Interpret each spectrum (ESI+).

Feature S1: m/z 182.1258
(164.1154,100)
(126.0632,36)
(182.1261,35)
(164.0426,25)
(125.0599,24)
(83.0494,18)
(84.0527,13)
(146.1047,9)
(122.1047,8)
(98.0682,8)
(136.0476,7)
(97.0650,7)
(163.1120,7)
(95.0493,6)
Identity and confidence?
Composition C11H17O2+; not identified further. The selected precursor is its M+1 isotope peak. tR 517 s.

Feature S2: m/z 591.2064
(591.2061,100) = precursor
(299.0548,94) = C16H11O6+
(327.0505,65)
(427.0667,61)
(232.0710,27) = C11H13NaO4+•
(85.0286,17) = C4H5O2+
(367.0826,16)
(329.0657,16) = C17H13O7+
(71.0495,14) = C4H7O+
(373.0556,13)
(311.0554,11) = C17H11O6+
(326.0428,10)
(445.0775,9)
(203.0528,9) = C6H12NaO6+
What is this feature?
Best ion formula, uncertain: C27H36NaO13+. A better scan would help confirm this. Confidence 0.55. tR 519 s.

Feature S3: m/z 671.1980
(355.0822,100) = C19H15O7+
(509.1452,62) = C27H25O10+
(137.0600,33) = C8H9O2+
(491.1347,17) = C27H23O9+
(322.0478,12) = C18H10O6+•
(340.0588,11) = C18H12O7+•
(339.0508,8) = C18H11O7+
(295.0602,6) = C17H11O5+
(294.0522,6)
(367.0831,4) = C20H15O7+
(671.2006,4) = precursor
(109.0649,2)
(323.0550,2)
(427.0836,2)
What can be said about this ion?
C33H35O15+; most likely C33H34O15 as [M+H]+. No structure assigned. Confidence 0.86. tR 522 s.

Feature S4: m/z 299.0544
(299.0549,100) = precursor
(183.0291,27) = C8H7O5+
(165.0186,17) = C8H5O4+
(137.0236,5) = C7H5O3+
(141.0184,5) = C6H5O4+
(135.0442,2) = C8H7O2+
Best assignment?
Best ion formula, uncertain: C16H11O6+. May be an in-source fragment. Confidence 0.67. tR 525 s.

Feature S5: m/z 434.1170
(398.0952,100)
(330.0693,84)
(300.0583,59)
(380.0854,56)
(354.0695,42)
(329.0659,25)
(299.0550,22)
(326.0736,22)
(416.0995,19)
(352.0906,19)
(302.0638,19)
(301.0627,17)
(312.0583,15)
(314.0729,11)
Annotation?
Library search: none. No confident formula. Neutral losses: 2 H2O to 398.0952, 3 H2O to 380.0854. tR 526 s.

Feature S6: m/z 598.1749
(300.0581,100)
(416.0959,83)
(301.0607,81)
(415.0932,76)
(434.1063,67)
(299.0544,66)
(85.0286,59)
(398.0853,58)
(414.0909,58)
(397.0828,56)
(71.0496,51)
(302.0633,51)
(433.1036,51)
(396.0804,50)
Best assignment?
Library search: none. No confident formula. Fragments with one fitting formula: 85.0286 C4H5O2+, 71.0496 C4H7O+. tR 526 s.

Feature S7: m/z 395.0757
(395.0770,100) = precursor
(339.0874,31) = C19H15O6+ loss of C2O2
(323.0553,30) = C18H11O6+ loss of C3H4O2
(325.0706,14) = C18H13O6+ loss of C3H2O2
(367.0821,10) = C20H15O7+ loss of CO
(339.0498,9) = C18H11O7+ loss of C3H4O
(311.0557,9) = C17H11O6+ loss of C4H4O2
(297.0756,8) = C17H13O5+ loss of C4H2O3
(349.0713,7) = C20H13O6+ loss of CH2O2
(313.0706,7) = C17H13O6+ loss of C4H2O2
(353.0664,5) = C19H13O7+ loss of C2H2O
(377.0668,5) = C21H13O7+ loss of H2O
(295.0602,4) = C17H11O5+
(324.0635,4) = C18H12O6+•
What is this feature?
Best ion formula, uncertain: C21H15O8+. May be an in-source fragment. Confidence 0.82. tR 527 s.

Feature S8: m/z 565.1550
(391.0822,100)
(511.1236,98) = C26H23O11+ loss of 3 H2O
(295.0599,90) = C17H11O5+
(493.1130,80) = C26H21O10+ loss of H8O4
(481.1135,76) = C25H21O10+ loss of CH8O4
(307.0599,76) = C18H11O5+
(379.0815,73)
(409.0923,73)
(325.0709,65) = C18H13O6+
(349.0711,56)
(529.1340,56) = C26H25O12+ loss of 2 H2O
(337.0709,56) = C19H13O6+
(321.0761,54) = C19H13O5+
(361.0701,46)
Annotation?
Composition C26H29O14+; not identified further. Confidence 1.00. tR 528 s.

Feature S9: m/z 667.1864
(667.1855,100) = precursor
(421.1115,44) = C18H22NaO10+
(177.0550,16) = C10H9O3+
(403.1009,14) = C18H20NaO9+
(299.0550,10) = C16H11O6+
(329.0657,9) = C17H13O7+
(199.0370,9) = C10H8NaO3+
(145.0287,8) = C9H5O2+
(167.0320,7) = C6H8NaO4+
(503.1200,5)
(287.0771,5) = C12H15O8+
(521.1321,4) = C24H25O13+
(315.0503,3) = C16H11O7+
(485.1085,3)
Annotation?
[M+Na]+ of C28H36O17; a weak lead is COc1cc(C=CC(=O)OC2C(O)C(CO)OC2(COC(C)=O)OC2OC(COC(C)=O)C(O)C(O)C2OC(C)=O)ccc1O or something close to it. Confidence 0.52. tR 531 s.

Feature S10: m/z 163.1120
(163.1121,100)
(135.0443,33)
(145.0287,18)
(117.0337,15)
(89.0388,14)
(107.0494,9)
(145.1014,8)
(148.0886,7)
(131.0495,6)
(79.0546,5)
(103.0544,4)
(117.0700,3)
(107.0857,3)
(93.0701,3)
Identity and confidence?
Composition C11H15O+; not identified further. tR 532 s.

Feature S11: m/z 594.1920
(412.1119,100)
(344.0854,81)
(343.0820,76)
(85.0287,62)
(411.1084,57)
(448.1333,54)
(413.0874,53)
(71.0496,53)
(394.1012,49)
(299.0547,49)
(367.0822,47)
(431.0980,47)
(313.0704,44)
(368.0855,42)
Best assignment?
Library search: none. No confident formula. Neutral losses: C6H10O4 to 448.1333. Fragments with one fitting formula: 85.0287 C4H5O2+, 71.0496 C4H7O+. tR 533 s.

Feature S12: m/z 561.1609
(283.0602,100) = C16H11O5+
(397.0925,62) = C21H17O8+
(379.0820,58) = C21H15O7+
(415.1035,46) = C21H19O9+
(307.0600,40) = C18H11O5+
(337.0712,37) = C19H13O6+
(295.0600,32) = C17H11O5+
(85.0286,31) = C4H5O2+
(351.0868,31) = C20H15O6+
(325.0710,30) = C18H13O6+
(309.0750,29) = C18H13O5+
(71.0495,29) = C4H7O+
(507.1298,29) = C27H23O10+ loss of 3 H2O
(313.0705,27) = C17H13O6+
Which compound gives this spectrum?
[M+H]+ of C27H28O13; probably cassiaoccidentalin A, CC1OC(c2c(O)cc3oc(-c4ccc(O)cc4)cc(=O)c3c2O)C(OC2OC(C)C(O)C(O)C2O)C(=O)C1O or a near isomer. Likely class: Flavonoids. Confidence 0.72. tR 536 s.

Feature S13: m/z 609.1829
(313.0705,100) = C17H13O6+
(427.1033,90) = C22H19O9+
(445.1139,77) = C22H21O10+
(409.0926,58)
(85.0286,32) = C4H5O2+
(381.0977,31) = C21H17O7+
(339.0870,28) = C19H15O6+
(71.0495,28) = C4H7O+
(343.0819,26) = C18H15O7+
(367.0820,22) = C20H15O7+
(299.0548,20) = C16H11O6+
(395.0770,19)
(463.1252,18) = C22H23O11+
(325.0710,17) = C18H13O6+
Best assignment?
[M+H]+ of C28H32O15; a weak lead is COc1cc2oc(-c3ccc(O)c(O)c3)cc(=O)c2c(O)c1C1OC(CO)C(O)C(O)C1OC1OC(C)C(O)C(O)C1O or something close to it. Confidence 0.51. tR 538 s.

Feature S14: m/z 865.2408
(331.0816,100) = C17H15O7+
(527.1555,28) = C27H27O11+
(315.0497,19) = C16H11O7+
(270.0524,6)
(316.0576,5)
(205.0476,3)
(329.0656,2)
(287.0548,2)
(302.0414,1)
Which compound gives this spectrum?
Best ion formula, uncertain: C39H45O22+. Confidence 0.64. tR 542 s.

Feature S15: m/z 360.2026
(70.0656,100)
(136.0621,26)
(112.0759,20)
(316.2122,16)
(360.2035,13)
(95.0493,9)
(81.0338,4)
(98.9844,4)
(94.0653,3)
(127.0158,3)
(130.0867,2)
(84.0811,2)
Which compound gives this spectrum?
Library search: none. Ranked ion formulas (unconfirmed): C17H30NO7+ (76% of fragment height). Assuming C17H30NO7+: fragment formulas: 316.2122 C16H30NO5+, 95.0493 C6H7O+, 81.0338 C5H5O+. Neutral losses: CO2 to 316.2122. tR 543 s.

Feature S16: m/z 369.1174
(177.0549,100) = C10H9O3+
(145.0287,51) = C9H5O2+
(207.0656,20) = C11H11O4+
(117.0337,13) = C8H5O+
(175.0394,12) = C10H7O3+
(201.0550,10) = C12H9O3+
(147.0443,6) = C9H7O2+
(149.0602,6) = C9H9O2+
(119.0493,5) = C8H7O+
(89.0387,4)
(151.0757,4)
(137.0600,3)
(91.0545,3)
(176.0838,1)
What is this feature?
[M+H]+ of C17H20O9; probably 4-Feruloylquinic acid, COc1cc(C=CC(=O)OC2C(O)CC(O)(C(=O)O)CC2O)ccc1O or a near isomer. Confidence 0.77. tR 544 s.
Chance of each structure for C17H20O9 [M+H]+: 4-Feruloylquinic acid, COc1cc(C=CC(=O)OC2C(O)CC(O)(C(=O)O)CC2O)ccc1O 17%; 3-O-Feruloylquinic acid, COc1cc(C=CC(=O)OC2CC(O)(C(=O)O)CC(O)C2O)ccc1O 13%; Methyl chlorogenate, COC(=O)C1(O)CC(O)C(O)C(OC(=O)C=Cc2ccc(O)c(O)c2)C1 9%; COc1cc(C=CC(=O)OC2CC(O)(OC=O)CC(O)C2O)ccc1O 4%; none of these 57%

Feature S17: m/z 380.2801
(254.1754,100) = C14H24NO3+
(380.2804,90) = precursor
(70.0656,25) = C4H8N+
(236.1650,5) = C14H22NO2+
(180.1385,4)
(226.1806,4)
(83.0731,2)
(84.0811,2)
(177.0551,2)
(83.0859,2)
(140.1072,2)
(93.0702,2)
(107.0858,2)
(111.0440,2)
Identity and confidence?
Composition C22H38NO4+; not identified further. A better scan would help confirm this. Confidence 0.93. tR 545 s.

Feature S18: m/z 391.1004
(391.1004,100) = precursor
(177.0550,96) = C10H9O3+ feruloyl acylium
(145.0287,54) = C9H5O2+
(215.0531,48) = C7H12NaO6+
(199.0370,44) = C10H8NaO3+
(197.0425,20) = C7H10NaO5+
(373.0904,12) = C17H18NaO8+ loss of H2O
(117.0338,10) = C8H5O+
(149.0237,4) = C8H5O3+
(149.0603,3)
(179.0315,3)
(89.0388,3)
(217.0475,2)
What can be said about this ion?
[M+Na]+ of C17H20O9, probably 3-O-Feruloylquinic acid, COc1cc(C=CC(=O)OC2CC(O)(C(=O)O)CC(O)C2O)ccc1O. Confidence 0.71. tR 546 s.
Chance of each structure for C17H20O9 [M+Na]+: 3-O-Feruloylquinic acid, COc1cc(C=CC(=O)OC2CC(O)(C(=O)O)CC(O)C2O)ccc1O 71%; 4-Feruloylquinic acid, COc1cc(C=CC(=O)OC2C(O)CC(O)(C(=O)O)CC2O)ccc1O 9%; none of these 20%

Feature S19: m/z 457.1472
(232.0711,100) = C11H13NaO4+•
(457.1477,37) = precursor
(118.0865,22)
(217.0476,7) = C10H10NaO4+
(233.0788,5) = C11H14NaO4+
(426.1288,2)
(247.0577,2)
(248.0663,2)
(427.1367,2)
(119.0903,1)
(165.0914,1)
(177.0547,1)
(114.0915,1)
Identity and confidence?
C22H26NaO9+; most likely C22H26O9 as [M+Na]+. No structure assigned. Confidence 0.88. tR 549 s.
Chance of each structure for C22H26O9 [M+Na]+: COc1cc(C(=O)C(CO)Oc2c(OC)cc(C=CCO)cc2OC)cc(OC)c1O (in silico) 12%; COc1cc(C(O)C(CO)Oc2c(OC)cc(C=CCO)cc2OC)cc2c1OCO2 (in silico) 5%; none of these 83%

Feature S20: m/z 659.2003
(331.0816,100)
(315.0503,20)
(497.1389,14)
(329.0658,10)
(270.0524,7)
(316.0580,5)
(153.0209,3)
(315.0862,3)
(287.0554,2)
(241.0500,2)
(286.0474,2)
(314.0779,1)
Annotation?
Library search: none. Ranked ion formulas (unconfirmed): C36H32N2NaO9+ (100% of fragment height). tR 551 s.

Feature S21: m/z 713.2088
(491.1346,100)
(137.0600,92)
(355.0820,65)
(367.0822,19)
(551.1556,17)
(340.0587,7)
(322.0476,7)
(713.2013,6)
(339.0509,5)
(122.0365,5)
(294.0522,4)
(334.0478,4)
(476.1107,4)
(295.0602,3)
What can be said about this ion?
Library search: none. Ranked ion formulas (unconfirmed): C35H37O16+ (100% of fragment height). The first would be C35H36O16 as [M+H]+. Assuming C35H37O16+: fragments: 551.1556 C29H27O11+, 491.1346 C27H23O9+, 367.0822 C20H15O7+, 355.0820 C19H15O7+, 339.0509 C18H11O7+, 137.0600 C8H9O2+. Neutral losses: C6H10O5 to 551.1556. tR 553 s.

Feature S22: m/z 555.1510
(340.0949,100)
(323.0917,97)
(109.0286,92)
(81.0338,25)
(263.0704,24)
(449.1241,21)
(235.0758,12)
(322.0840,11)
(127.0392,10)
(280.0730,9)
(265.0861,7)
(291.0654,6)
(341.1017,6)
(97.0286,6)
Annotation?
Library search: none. Ranked ion formulas (unconfirmed): C28H27O12+ (100% of fragment height). The first would be C28H26O12 as [M+H]+. Assuming C28H27O12+: fragment formulas: 449.1241 C25H21O8+, 341.1017 C19H17O6+, 323.0917 C19H15O5+, 291.0654 C18H11O4+, 265.0861 C17H13O3+, 263.0704 C17H11O3+, 235.0758 C16H11O2+, 127.0392 C6H7O3+, 109.0286 C6H5O2+, 97.0286 C5H5O2+, 81.0338 C5H5O+. tR 553 s.

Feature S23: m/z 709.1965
(709.1964,100) = precursor
(177.0550,29) = C10H9O3+
(199.0369,17) = C10H8NaO3+
(403.1007,16) = C18H20NaO9+
(145.0287,12) = C9H5O2+
(167.0319,12) = C6H8NaO4+
(329.0857,9) = C12H18NaO9+
(259.0579,4) = C12H12NaO5+
(209.0424,2) = C8H10NaO5+
(421.1122,2)
(117.0337,2) = C8H5O+
(217.0477,1) = C10H10NaO4+
(127.0392,1) = C6H7O3+
(109.0286,1) = C6H5O2+
Best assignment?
[M+Na]+ of C30H38O18; a weak lead is COc1cc(C=CC(=O)OCC2OC(COC(C)=O)(OC3OC(COC(C)=O)C(OC(C)=O)C(O)C3OC(C)=O)C(O)C2O)ccc1O or something close to it. Confidence 0.52. tR 554 s.
Chance of each structure for C30H38O18 [M+Na]+: COc1cc(C=CC(=O)OC2C(O)C(CO)OC2(COC(C)=O)OC2OC(COC(C)=O)C(O)C(OC(C)=O)C2OC(C)=O)ccc1O 19%; COc1cc(C=CC(=O)OCC2OC(COC(C)=O)(OC3OC(COC(C)=O)C(OC(C)=O)C(O)C3OC(C)=O)C(O)C2O)ccc1O 17%; none of these 64%

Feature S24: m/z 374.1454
(91.0544,100) = C7H7+
(85.0287,49) = C4H5O2+
(127.0392,39) = C6H7O3+
(105.0184,33) = C3H5O4+
(97.0286,18) = C5H5O2+
(87.0079,18) = C3H3O3+
(109.0286,16) = C6H5O2+
(145.0498,15) = C6H9O4+
(231.0505,10) = C9H11O7+
(81.0338,9) = C5H5O+
(159.0293,9) = C6H7O5+
(99.0443,7) = C5H7O2+
(189.0395,3)
(129.0189,3)
Identity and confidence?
[M+NH4]+ of C16H20O9; a weak lead is O=C(O)CC(=O)OCC1OC(OCc2ccccc2)C(O)C(O)C1O or something close to it. Confidence 0.56. tR 555 s.
Chance of each structure for C16H20O9 [M+NH4]+: O=C(O)CC(=O)OCC1OC(OCc2ccccc2)C(O)C(O)C1O 56%; none of these 44%

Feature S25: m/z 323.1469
(323.1481,100) = precursor
(137.0600,14) = C8H9O2+
(161.0601,11) = C10H9O2+
(291.1015,11)
(259.0758,5)
(231.0809,5)
(199.0756,5) = C13H11O2+
(263.1066,5)
(203.0857,4)
(248.0837,4)
(81.0702,4) = C6H9+
(95.0858,3) = C7H11+
(276.0777,2)
(105.0700,2) = C8H9+
Best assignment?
C15H24NaO6+; most likely C15H24O6 as [M+Na]+. No structure assigned. A better scan would help confirm this. Confidence 0.72. tR 557 s.

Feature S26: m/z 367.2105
(367.2102,100) = precursor
(81.0702,15) = C6H9+
(275.2007,11) = C18H27O2+ loss of C2H4O4
(95.0857,8) = C7H11+
(93.0701,8) = C7H9+
(79.0546,7) = C6H7+
(105.0701,7) = C8H9+
(107.0857,6) = C8H11+
(119.0858,6) = C9H11+
(133.1015,6) = C10H13+
(109.1014,6) = C8H13+
(91.0544,6) = C7H7+
(147.1171,5) = C11H15+
(121.1013,5) = C9H13+
Which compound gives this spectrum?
Best ion formula, uncertain: C20H31O6+. Confidence 0.73. tR 559 s.

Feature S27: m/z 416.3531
(416.3531,100) = precursor
(161.1329,17) = C12H17+
(398.3429,14) = C27H44NO+ loss of H2O
(255.2110,7) = C19H27+
(273.2214,6) = C19H29O+
(381.0974,5)
(284.0645,5)
(126.1279,4) = C8H16N+
(263.0074,4)
(173.0123,4)
(283.0601,4)
(313.0707,4)
(264.0110,4)
(147.1169,3) = C11H15+
Best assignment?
[M+H]+ of C27H45NO2; best candidate, uncertain: Tomatidine, CC1CCC2(NC1)OC1CC3C4CCC5CC(O)CCC5(C)C4CCC3(C)C1C2C. Confidence 0.56. tR 562 s.
Chance of each structure for C27H45NO2 [M+H]+: Tomatidine, CC1CCC2(NC1)OC1CC3C4CCC5CC(O)CCC5(C)C4CCC3(C)C1C2C 56%; C=C(CN)CCC1OC2CC3C4CCC5CC(O)CCC5(C)C4CCC3(C)C2C1C 9%; CC1C2C(CC3C4CCC5CC(O)CCC5(C)C4CCC32C)OC12CCCCN2C 4%; none of these 31%

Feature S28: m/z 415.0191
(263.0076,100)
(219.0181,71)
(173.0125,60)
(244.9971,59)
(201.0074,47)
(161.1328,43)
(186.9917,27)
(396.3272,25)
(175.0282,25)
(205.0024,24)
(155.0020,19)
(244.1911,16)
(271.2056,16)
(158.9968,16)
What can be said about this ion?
Reads as metal adduct ion. Confidence 0.69. tR 565 s.

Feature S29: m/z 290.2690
(290.2691,100) = precursor
(242.2483,41) = C15H32NO+ loss of CH4O2
(88.0759,21) = C4H10NO+
(153.0185,19)
(164.0426,17)
(154.0219,15)
(163.0394,12)
(74.0604,8) = C3H8NO+
(122.0814,6) = C4H12NO3+
(118.0864,5) = C5H12NO2+
(146.0321,3)
(272.2602,2)
(135.0442,2)
(71.0860,2) = C5H11+
Identity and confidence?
[M]+ of C16H36NO3; a weak lead is dodecyl-hydroxy-bis(2-hydroxyethyl)azanium, CCCCCCCCCCCC[N+](O)(CCO)CCO or something close to it. A better scan would help confirm this. Confidence 0.56. tR 568 s.
Chance of each structure for C16H36NO3 [M]+: dodecyl-hydroxy-bis(2-hydroxyethyl)azanium, CCCCCCCCCCCC[N+](O)(CCO)CCO 56%; CCCCCCCCCCCC[N+](CO)(CO)CCO (in silico) 4%; none of these 40%

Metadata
Study organism: Solanum lycopersicum
Instrument: Q Exactive
Sample metadata: method: Scherzo column, positive ESI, Q Exactive; extract: methanol-water (1:1); material: soil
Project: Tomato Endophyte Positive Mode
